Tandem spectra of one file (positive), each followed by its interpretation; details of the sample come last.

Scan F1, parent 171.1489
strong (>30%): 171.1491 [precursor] 89.0714 [C3H9N2O+ loss of C6H10] 72.0450 [C3H6NO+ loss of C6H13N]
medium (5-30%): 118.9842 113.1075 [C6H13N2+ loss of C3H6O] 130.0233 83.0861 [C6H11+ loss of C3H8N2O] 109.9791
weak (<5%): 139.9876 127.9887 117.9799 154.1345 111.0917 [C6H11N2+ loss of C3H8O] 129.1136 69.0705 [C5H9+] 115.9526 60.0740 69.0197
Interpretation: Likely formula C9H18N2O ([M+H]+, ion C9H19N2O+). A better scan would help confirm this. Estimated probability 0.91. Retention time: 15.3 min.
Chance of each structure for C9H18N2O [M+H]+: 3-Cyclohexyl-1,1-dimethylurea, CN(C)C(=O)NC1CCCCC1 15%; something else 85%

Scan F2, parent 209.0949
strong (>30%): 192.0686 [C7H14NO3S+ loss of NH3] 209.0950 [precursor] 173.0741 [C7H13N2OS+ loss of 2 H2O] 72.0450 [C3H6NO+] 120.0477 [C4H10NOS+ loss of C3H7NO2]
medium (5-30%): 191.0846 [C7H15N2O2S+ loss of H2O] 138.0580 [C4H12NO2S+ loss of C3H5NO] 164.0736 [C6H14NO2S+ loss of CH3NO] 96.9956 [CH5O3S+] 181.1003 [C6H17N2O2S+ loss of CO] 146.0630 [C6H12NOS+ loss of CH5NO2] 78.9850 [CH3O2S+]
weak (<5%): 150.0217 [C4H8NO3S+ loss of C3H9N] 117.9597 145.0790
Interpretation: Tentative composition C7H17N2O3S+. The call may need more than this one scan. Estimated probability 0.84. Retention time: 15.2 min.

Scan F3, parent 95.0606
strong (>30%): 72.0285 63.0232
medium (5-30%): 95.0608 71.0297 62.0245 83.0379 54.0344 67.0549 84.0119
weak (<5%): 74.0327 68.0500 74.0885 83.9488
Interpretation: Composition C5H7N2+; not identified further. A better scan would help confirm this. Much of the strong signal is not assigned to this ion. Retention time: 15.2 min.

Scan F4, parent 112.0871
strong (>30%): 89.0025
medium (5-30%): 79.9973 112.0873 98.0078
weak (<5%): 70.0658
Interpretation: Likely formula C5H9N3 ([M+H]+, ion C5H10N3+). Much of the strong signal is not assigned to this ion. Retention time: 15.2 min.

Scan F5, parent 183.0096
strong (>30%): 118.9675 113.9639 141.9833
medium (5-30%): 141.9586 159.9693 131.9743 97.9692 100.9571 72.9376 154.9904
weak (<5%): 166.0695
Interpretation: Likely inorganic or metal-containing ion. Estimated probability 0.80. Retention time: 15.3 min.

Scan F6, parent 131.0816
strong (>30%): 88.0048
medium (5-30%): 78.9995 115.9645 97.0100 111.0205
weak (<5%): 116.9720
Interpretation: Tentative composition C5H11N2O2+. Another ion of the same compound would help confirm this. Much of the strong signal is not assigned to this ion. Retention time: 15.1 min.

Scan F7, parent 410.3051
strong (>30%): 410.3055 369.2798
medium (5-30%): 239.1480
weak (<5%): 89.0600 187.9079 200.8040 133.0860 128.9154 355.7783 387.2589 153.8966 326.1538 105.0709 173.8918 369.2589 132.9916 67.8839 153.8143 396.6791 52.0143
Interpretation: Composition C27H40NO2+; not identified further. Retention time: 15.2 min.

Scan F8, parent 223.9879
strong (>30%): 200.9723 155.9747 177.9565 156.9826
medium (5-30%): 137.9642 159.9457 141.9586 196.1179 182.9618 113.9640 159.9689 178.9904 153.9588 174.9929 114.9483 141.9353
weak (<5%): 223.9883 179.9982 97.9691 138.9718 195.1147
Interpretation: Likely inorganic or metal-containing ion. Estimated probability 0.80. Retention time: 15.2 min.

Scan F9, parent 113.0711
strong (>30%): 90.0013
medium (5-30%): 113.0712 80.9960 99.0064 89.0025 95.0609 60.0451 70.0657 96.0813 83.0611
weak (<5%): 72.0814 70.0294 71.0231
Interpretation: Composition C5H9N2O+; not identified further. A better scan would help confirm this. Much of the strong signal is not assigned to this ion. Retention time: 15.3 min.

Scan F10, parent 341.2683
strong (>30%): 323.2397 95.0860 [C7H11+] 109.1015 [C8H13+] 69.0705 [C5H9+] 81.0705 [C6H9+] 97.1016 [C7H13+] 83.0861 [C6H11+] 277.2525 [C19H33O+ loss of CH2O2 + H2O] 77.0059 123.1168 [C9H15+]
medium (5-30%): 95.0164 111.1172 [C8H15+] 341.2669 [precursor] 259.2415 57.0706 [C4H9+] 137.1324 [C10H17+] 143.0523 107.0858 [C8H11+] 135.1169 [C10H15+] 93.0704 [C7H9+] 121.1010 [C9H13+] 71.0859 [C5H11+]
Interpretation: Likely formula C20H36O4 ([M+H]+, ion C20H37O4+). Estimated probability 0.72. Retention time: 15.1 min.

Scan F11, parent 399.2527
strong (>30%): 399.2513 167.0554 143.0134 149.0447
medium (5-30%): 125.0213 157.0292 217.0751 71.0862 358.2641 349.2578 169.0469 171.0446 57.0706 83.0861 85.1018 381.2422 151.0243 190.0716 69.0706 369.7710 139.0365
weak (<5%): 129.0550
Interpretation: Small ions: 129.0550 C6H9O3+, 85.1018 C6H13+, 83.0861 C6H11+, 71.0862 C5H11+, 69.0706 C5H9+, 57.0706 C4H9+. Formula: undetermined. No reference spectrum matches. Retention time: 15.2 min.

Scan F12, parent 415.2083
strong (>30%): 415.2088 [precursor]
medium (5-30%): 261.2212 [C18H29O+] 155.0104 303.0840 [C14H16NaO6+] 243.2106 [C18H27+] 135.1168 [C10H15+] 149.1325 [C11H17+] 98.9846 121.1013 [C9H13+]
weak (<5%): 163.1481 [C12H19+] 155.0683 [C6H12NaO3+] 81.0703 [C6H9+] 93.0703 [C7H9+] 95.0858 [C7H11+] 189.0153 173.1321 [C13H17+] 301.1407 [C16H22NaO4+] 159.1170 [C12H15+] 109.1014 [C8H13+] 67.0549 [C5H7+] 351.2920 161.1321 [C12H17+]
Interpretation: Likely formula C22H32O6 ([M+Na]+, ion C22H32NaO6+). Estimated probability 0.90. Retention time: 15.0 min.

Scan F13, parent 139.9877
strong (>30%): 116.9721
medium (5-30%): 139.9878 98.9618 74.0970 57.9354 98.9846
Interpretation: Reads as nickel adduct ion (NiC4H6N2+). Estimated probability 0.60. Retention time: 15.3 min.

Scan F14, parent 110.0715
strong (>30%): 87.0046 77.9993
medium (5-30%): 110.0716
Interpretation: Composition C5H8N3+; not identified further. A better scan would help confirm this. Much of the strong signal is not assigned to this ion. Retention time: 15.2 min.

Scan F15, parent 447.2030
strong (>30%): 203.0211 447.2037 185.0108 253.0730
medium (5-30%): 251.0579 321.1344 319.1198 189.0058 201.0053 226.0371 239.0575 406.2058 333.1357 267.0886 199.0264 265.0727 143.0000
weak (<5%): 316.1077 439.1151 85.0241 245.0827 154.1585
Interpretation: Candidate ion formulas, none certain: C25H27N4O4+ (82% of fragment height). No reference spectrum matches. Retention time: 15.3 min.

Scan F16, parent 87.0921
strong (>30%): 87.0922 [precursor] 70.0658 [C4H8N+ loss of NH3]
weak (<5%): 59.0610 [C2H7N2+ loss of C2H4] 60.0450
Interpretation: Tentatively Piperazine, C1CNCCN1 (C4H10N2, [M+H]+). Estimated probability 0.69. Retention time: 15.2 min.
Chance of each structure for C4H10N2 [M+H]+: Piperazine, C1CNCCN1 69%; pyrrolidin-3-amine, NC1CCNC1 4%; something else 27%

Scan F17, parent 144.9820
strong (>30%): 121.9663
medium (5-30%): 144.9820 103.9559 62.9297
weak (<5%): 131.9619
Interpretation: Likely inorganic or metal-containing ion. Estimated probability 0.80. Retention time: 15.2 min.

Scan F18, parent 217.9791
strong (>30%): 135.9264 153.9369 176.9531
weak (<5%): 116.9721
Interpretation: Likely inorganic or metal-containing ion. Estimated probability 0.80. Retention time: 15.2 min.

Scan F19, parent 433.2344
strong (>30%): 261.2211 [C18H29O+] 335.2578 [C21H35O3+ loss of H3PO4] 98.9846 [H4O4P+] 155.0103 [C3H8O5P+] 243.2105 [C18H27+]
medium (5-30%): 81.0704 [C6H9+] 135.1169 [C10H15+] 121.1015 [C9H13+] 95.0860 [C7H11+] 107.0858 [C8H11+] 173.0209 [C3H10O6P+] 67.0548 [C5H7+] 149.1327 [C11H17+] 161.1325 [C12H17+] 109.1014 [C8H13+] 163.1479 [C12H19+] 133.1011 [C10H13+] 317.2470 93.0702 [C7H9+] 415.2224 173.1324 [C13H17+] 145.1011 [C11H13+]
Interpretation: Likely formula C21H37O7P ([M+H]+, ion C21H38O7P+). Estimated probability 0.91. Retention time: 15.2 min.

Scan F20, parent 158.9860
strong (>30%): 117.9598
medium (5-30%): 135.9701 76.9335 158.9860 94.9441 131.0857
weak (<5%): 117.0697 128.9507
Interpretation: Likely inorganic or metal-containing ion. Estimated probability 0.80. Retention time: 15.1 min.

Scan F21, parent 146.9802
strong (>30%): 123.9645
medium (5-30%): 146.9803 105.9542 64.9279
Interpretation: Reads as magnesium adduct ion (MgC2H4N2O2Cl+). Estimated probability 0.69. Retention time: 15.1 min.

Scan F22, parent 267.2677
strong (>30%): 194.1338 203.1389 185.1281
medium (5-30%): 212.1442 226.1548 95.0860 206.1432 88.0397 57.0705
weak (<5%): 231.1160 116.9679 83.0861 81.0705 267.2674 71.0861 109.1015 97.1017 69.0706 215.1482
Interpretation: Small ions: 95.0860 C7H11+, 57.0705 C4H9+. Formula: undetermined. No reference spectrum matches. Retention time: 15.2 min.

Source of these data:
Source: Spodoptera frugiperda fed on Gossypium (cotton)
MS platform: Q Exactive
Preparation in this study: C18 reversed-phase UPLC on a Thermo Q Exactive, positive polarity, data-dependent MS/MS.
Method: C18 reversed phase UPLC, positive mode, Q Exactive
Material: larval faeces
Title: Massive Cotton pos gutcontent faeces
